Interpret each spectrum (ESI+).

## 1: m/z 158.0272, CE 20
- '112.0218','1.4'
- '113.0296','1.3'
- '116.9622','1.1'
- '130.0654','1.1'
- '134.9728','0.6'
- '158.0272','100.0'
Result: C6H8NO2S+; most likely C6H7NO2S as [M+H]+. No structure assigned.

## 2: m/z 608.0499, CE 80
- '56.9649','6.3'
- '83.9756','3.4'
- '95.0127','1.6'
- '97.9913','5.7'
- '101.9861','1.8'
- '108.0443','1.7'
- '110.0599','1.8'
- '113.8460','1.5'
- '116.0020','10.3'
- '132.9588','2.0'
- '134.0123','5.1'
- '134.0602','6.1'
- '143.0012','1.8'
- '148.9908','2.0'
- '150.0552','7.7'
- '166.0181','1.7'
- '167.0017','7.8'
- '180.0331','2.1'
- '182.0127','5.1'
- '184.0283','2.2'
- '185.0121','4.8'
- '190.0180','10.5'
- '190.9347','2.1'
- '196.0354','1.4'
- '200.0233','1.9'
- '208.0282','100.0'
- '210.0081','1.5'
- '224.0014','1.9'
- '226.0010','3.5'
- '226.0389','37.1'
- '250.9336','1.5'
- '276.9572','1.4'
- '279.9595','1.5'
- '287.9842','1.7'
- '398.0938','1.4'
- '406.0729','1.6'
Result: Not annotated.

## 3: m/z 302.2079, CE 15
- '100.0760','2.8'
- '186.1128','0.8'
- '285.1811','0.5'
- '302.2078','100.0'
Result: C14H28N3O4+; most likely C14H27N3O4 as [M+H]+. No structure assigned. (p = 0.85).
Assigned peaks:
- m/z 100.0760 C5H10NO+
- m/z 186.1128 C9H16NO3+
- m/z 285.1811 C14H25N2O4+ loss of NH3
- m/z 302.2078 C14H28N3O4+ (precursor)

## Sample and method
Source given for the study: Homo sapiens
Title: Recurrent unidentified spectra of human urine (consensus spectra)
